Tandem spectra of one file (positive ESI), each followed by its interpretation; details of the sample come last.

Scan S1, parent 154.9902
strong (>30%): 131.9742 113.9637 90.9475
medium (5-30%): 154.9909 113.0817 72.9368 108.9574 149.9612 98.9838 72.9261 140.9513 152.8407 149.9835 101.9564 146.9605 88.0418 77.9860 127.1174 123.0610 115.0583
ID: Reads as inorganic or metal-containing ion. Retention 25.1 min.

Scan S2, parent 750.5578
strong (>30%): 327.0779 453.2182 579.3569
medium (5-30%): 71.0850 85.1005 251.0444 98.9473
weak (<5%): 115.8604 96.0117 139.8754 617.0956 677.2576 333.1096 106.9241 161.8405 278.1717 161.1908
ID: Fragments with one fitting formula: 85.1005 C6H13+, 71.0850 C5H11+. No confident formula. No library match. Retention 24.2 min.

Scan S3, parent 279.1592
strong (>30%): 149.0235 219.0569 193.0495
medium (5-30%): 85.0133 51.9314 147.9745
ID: Ion C16H23O4+, likely [M+H]+ of C16H22O4; structure open. Retention 25.2 min.

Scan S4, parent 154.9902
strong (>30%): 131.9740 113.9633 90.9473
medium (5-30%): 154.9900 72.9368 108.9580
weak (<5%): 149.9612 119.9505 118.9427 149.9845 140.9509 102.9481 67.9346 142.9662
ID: Reads as inorganic or metal-containing ion. Retention 24.9 min.

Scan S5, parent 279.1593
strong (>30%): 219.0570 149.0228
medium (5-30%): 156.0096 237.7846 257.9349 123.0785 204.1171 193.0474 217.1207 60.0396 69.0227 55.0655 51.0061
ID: The ion is C16H23O4+. A better scan would help confirm this. Retention 25.1 min.

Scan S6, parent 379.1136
strong (>30%): 311.1263 [C14H28ClOS2+ (loss of CHNaO2)] 142.9385 [C2H4ClOS2+]
weak (<5%): 108.9186 217.7965 155.0308 72.8856 166.8009 340.6699 238.9899 149.8690
ID: Ion formula probably C15H29ClNaO3S2+. This ion alone may not settle the call. Retention 24.5 min.

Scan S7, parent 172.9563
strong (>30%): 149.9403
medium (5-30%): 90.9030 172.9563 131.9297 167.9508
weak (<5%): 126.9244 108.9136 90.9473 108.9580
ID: Reads as inorganic or metal-containing ion. Retention 25.0 min.

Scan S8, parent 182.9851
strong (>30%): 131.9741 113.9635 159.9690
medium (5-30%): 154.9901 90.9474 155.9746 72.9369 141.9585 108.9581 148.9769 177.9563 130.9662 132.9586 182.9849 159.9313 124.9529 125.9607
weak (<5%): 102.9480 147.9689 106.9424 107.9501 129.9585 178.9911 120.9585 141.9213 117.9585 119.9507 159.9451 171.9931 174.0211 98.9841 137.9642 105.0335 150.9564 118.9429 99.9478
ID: Reads as inorganic or metal-containing ion. Retention 25.0 min.

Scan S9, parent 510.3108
strong (>30%): 248.1641 [C15H22NO2+] 510.3108 [precursor] 132.0806 [C9H10N+] 136.0392 [C7H6NO2+]
medium (5-30%): 398.1860 [C25H24N3O2+]
weak (<5%): 453.1985 277.0616 62.9252 185.2255 145.9304 90.9033
ID: Likely Cyasorb, CCCCCCCCOc1ccc(-c2nc(-c3ccc(C)cc3C)nc(-c3ccc(C)cc3C)n2)c(O)c1 (C33H39N3O2, [M+H]+). Likely class: Phenol ethers. Retention 24.6 min.
Ranked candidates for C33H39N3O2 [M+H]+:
  82% Cyasorb, CCCCCCCCOc1ccc(-c2nc(-c3ccc(C)cc3C)nc(-c3ccc(C)cc3C)n2)c(O)c1
  3% CCCCC(CC)COc1ccc(-c2nc(-c3ccc(C)cc3C)nc(-c3ccc(C)cc3C)n2)c(O)c1
  15% none of these

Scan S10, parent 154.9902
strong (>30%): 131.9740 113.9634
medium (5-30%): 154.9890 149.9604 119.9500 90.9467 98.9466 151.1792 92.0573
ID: Reads as inorganic or metal-containing ion. Retention 25.1 min.

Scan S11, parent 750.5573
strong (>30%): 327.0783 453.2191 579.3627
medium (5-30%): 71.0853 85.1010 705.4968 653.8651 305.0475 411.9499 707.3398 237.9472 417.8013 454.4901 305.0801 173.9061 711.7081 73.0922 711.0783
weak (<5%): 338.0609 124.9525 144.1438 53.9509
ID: Fragments with one fitting formula: 85.1010 C6H13+, 71.0853 C5H11+. No confident formula. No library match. Retention 24.3 min.

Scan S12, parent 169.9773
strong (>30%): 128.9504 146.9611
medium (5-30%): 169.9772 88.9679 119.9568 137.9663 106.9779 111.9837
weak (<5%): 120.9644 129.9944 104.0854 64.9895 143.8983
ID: Reads as inorganic or metal-containing ion. Retention 24.9 min.

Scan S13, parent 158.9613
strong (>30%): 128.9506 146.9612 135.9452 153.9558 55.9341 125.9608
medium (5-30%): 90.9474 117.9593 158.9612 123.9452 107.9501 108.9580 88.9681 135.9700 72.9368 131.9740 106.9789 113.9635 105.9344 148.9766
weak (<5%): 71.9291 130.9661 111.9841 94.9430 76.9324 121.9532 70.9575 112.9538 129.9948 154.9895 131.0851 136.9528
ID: Reads as inorganic or metal-containing ion. Retention 25.0 min.

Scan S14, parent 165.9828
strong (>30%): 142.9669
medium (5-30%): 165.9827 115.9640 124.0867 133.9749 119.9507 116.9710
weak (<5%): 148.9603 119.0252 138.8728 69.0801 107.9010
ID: Reads as inorganic or metal-containing ion. Retention 25.0 min.

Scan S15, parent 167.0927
strong (>30%): 167.0936 [precursor] 139.0978 [C6H11N4+ (loss of CO)] 122.0712 [C6H8N3+ (loss of CH3NO)]
medium (5-30%): 125.0825 [C5H9N4+ (loss of C2H2O)] 150.0660 [C7H8N3O+ (loss of NH3)] 81.0445 [C4H5N2+ (loss of C3H6N2O)] 143.9671 140.0813 [C6H10N3O+ (loss of HCN)]
weak (<5%): 140.9746 149.0222 119.9505 79.0539 142.9663 118.9428 157.1911 82.9331 144.1462 121.0643 64.9908 102.9911 127.1175 106.9581 88.0153
ID: Ion C7H11N4O+, likely [M+H]+ of C7H10N4O; structure open. Likely class: Diazines. Retention 25.1 min.
Ranked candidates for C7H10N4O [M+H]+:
  36% 4-amino-5-formamidomethyl-2-methylpyrimidine, Cc1ncc(CNC=O)c(N)n1
  64% none of these

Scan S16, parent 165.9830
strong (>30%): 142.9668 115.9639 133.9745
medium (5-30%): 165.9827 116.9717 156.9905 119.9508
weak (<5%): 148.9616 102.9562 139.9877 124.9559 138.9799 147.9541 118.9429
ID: Reads as inorganic or metal-containing ion. Retention 24.9 min.

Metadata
Source given for the study: environmental samples
Mass spectrometer: Q Exactive
Preparation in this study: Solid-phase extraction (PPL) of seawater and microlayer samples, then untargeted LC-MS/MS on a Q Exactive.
Setting: seaspray mesocosm
Material: sea surface microlayer
Extract: solid-phase extraction (PPL)
Title: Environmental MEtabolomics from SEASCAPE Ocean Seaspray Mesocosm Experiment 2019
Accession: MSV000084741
